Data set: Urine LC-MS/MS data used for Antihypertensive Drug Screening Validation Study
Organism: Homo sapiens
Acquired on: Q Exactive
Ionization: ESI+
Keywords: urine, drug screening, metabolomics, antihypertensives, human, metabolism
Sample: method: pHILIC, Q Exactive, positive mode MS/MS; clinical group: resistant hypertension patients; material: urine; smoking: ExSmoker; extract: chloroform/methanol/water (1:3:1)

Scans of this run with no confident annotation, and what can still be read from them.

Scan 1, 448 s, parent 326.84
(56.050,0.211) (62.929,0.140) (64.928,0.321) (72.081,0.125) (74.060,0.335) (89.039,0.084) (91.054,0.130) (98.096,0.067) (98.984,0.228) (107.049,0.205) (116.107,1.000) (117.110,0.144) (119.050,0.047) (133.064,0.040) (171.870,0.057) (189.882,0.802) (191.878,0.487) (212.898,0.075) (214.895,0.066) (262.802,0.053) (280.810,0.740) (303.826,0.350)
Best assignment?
Reads as inorganic or metal-containing ion. This scan alone may not settle the call.

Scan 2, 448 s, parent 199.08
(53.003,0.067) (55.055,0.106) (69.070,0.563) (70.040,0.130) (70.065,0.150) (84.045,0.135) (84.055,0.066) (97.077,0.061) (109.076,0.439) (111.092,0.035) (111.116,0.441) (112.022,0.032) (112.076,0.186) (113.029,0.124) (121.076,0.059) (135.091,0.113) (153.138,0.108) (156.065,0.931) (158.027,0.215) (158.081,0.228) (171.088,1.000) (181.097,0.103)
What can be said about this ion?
Low-mass fragments fit 111.116 C8H15+, 84.055 C3H6N3+, 70.040 C2H4N3+, 69.070 C5H9+, 55.055 C4H7+.

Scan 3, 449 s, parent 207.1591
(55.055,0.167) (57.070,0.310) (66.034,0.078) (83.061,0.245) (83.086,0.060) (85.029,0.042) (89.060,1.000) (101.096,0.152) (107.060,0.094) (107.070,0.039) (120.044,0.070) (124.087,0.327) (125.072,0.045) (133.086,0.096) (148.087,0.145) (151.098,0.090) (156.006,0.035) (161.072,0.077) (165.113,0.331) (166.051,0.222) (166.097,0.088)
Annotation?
Low-mass fragments fit 165.113 C8H13N4+, 151.098 C7H11N4+, 148.087 C8H10N3+, 133.086 C6H13O3+, 124.087 C6H10N3+, 107.060 C6H7N2+, 101.096 C6H13O+, 89.060 C4H9O2+, 83.061 C4H7N2+, 66.034 C4H4N+, 57.070 C4H9+. Possible markers: 89.060 (polyethylene glycol unit).

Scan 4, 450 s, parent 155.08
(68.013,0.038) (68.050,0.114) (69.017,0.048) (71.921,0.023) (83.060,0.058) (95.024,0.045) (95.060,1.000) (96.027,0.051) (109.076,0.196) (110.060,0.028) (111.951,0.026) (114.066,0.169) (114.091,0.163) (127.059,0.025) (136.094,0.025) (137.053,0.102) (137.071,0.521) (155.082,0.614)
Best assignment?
Low-mass fragments fit 137.071 C7H9N2O+, 109.076 C6H9N2+, 95.060 C5H7N2+, 83.060 C4H7N2+, 68.050 C4H6N+.

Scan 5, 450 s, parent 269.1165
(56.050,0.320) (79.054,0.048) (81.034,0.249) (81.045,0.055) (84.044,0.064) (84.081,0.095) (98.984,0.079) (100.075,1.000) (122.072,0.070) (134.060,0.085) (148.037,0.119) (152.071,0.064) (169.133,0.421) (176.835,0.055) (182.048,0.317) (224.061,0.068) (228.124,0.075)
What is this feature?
Low-mass fragments fit 122.072 C6H8N3+, 100.075 C5H10NO+, 84.081 C5H10N+, 81.045 C4H5N2+, 81.034 C5H5O+, 56.050 C3H6N+.

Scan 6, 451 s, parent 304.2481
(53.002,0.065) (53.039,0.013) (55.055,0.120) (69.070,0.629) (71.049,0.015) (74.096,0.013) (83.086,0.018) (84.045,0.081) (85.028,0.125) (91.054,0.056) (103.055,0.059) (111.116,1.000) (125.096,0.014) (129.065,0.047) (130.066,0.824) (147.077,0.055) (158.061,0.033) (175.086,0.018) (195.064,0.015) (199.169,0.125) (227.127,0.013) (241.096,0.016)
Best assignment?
Low-mass fragments fit 103.055 C8H7+, 91.054 C7H7+, 85.028 C4H5O2+, 84.045 C4H6NO+, 69.070 C5H9+, 55.055 C4H7+.

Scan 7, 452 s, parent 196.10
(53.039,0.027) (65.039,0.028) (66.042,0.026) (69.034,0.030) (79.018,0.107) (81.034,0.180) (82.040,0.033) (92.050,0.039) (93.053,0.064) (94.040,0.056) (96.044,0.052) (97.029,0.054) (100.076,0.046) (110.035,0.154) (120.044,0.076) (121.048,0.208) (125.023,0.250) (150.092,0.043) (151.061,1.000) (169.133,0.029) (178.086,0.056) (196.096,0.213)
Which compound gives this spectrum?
No annotation.

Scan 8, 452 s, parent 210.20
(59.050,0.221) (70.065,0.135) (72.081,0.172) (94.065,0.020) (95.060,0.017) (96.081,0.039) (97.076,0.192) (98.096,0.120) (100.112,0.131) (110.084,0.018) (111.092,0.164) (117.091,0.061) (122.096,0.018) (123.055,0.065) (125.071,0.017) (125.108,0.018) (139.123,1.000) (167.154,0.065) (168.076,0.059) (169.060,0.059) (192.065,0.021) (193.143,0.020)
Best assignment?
Unknown.

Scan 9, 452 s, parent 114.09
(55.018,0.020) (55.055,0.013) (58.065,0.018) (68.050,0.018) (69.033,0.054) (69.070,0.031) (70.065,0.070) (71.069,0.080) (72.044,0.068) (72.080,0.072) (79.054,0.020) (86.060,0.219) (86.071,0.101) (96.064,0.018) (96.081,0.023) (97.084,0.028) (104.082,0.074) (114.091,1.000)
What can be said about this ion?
Low-mass fragments fit 96.081 C6H10N+, 86.071 C3H8N3+, 86.060 C4H8NO+, 72.080 C4H10N+, 72.044 C3H6NO+, 70.065 C4H8N+, 69.070 C5H9+, 69.033 C4H5O+, 68.050 C4H6N+, 58.065 C3H8N+, 55.055 C4H7+, 55.018 C3H3O+. Possible markers: 70.065 (proline immonium).

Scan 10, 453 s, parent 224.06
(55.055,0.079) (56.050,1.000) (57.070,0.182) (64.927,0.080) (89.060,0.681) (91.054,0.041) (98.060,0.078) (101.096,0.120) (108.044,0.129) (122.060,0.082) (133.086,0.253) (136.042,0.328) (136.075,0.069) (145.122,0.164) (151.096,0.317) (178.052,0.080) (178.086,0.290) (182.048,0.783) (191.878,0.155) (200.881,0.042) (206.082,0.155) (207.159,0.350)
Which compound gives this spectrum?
Low-mass fragments fit 136.075 C8H10NO+, 133.086 C6H13O3+, 122.060 C7H8NO+, 108.044 C6H6NO+, 101.096 C6H13O+, 98.060 C5H8NO+, 89.060 C4H9O2+, 57.070 C4H9+, 56.050 C3H6N+, 55.055 C4H7+. Possible markers: 133.086 (polyethylene glycol unit), 89.060 (polyethylene glycol unit).

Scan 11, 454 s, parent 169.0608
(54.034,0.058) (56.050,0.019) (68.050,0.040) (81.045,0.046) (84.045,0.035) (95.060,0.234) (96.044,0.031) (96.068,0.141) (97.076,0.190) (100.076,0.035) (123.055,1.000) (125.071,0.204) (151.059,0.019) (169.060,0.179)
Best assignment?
Low-mass fragments fit 125.071 C6H9N2O+, 97.076 C5H9N2+, 95.060 C5H7N2+, 54.034 C3H4N+.

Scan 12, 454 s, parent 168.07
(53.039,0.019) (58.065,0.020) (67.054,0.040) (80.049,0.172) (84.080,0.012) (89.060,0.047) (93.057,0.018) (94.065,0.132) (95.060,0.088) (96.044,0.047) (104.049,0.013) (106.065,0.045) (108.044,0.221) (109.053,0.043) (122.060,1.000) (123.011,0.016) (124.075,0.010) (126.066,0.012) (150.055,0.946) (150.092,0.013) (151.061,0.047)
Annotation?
Low-mass fragments fit 95.060 C5H7N2+, 94.065 C6H8N+.

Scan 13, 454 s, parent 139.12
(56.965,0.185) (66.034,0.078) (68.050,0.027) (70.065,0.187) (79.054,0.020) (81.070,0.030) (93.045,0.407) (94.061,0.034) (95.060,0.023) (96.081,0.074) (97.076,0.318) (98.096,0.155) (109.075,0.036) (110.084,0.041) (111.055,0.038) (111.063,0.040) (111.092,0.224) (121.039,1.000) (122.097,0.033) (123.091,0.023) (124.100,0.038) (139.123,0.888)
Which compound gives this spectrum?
No annotation.

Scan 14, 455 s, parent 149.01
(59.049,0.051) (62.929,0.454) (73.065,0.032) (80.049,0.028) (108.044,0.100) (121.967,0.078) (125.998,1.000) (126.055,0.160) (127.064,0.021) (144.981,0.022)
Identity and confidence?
Unknown.

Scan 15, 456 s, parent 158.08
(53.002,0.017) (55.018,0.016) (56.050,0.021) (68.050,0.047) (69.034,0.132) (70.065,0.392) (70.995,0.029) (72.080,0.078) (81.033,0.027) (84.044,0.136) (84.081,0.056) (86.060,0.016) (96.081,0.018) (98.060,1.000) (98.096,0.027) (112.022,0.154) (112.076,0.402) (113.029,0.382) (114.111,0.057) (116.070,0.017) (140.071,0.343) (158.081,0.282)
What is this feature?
Low-mass fragments fit 112.076 C6H10NO+, 98.060 C5H8NO+, 84.081 C5H10N+, 84.044 C4H6NO+, 72.080 C4H10N+, 70.065 C4H8N+, 69.034 C4H5O+. Possible markers: 70.065 (proline immonium).
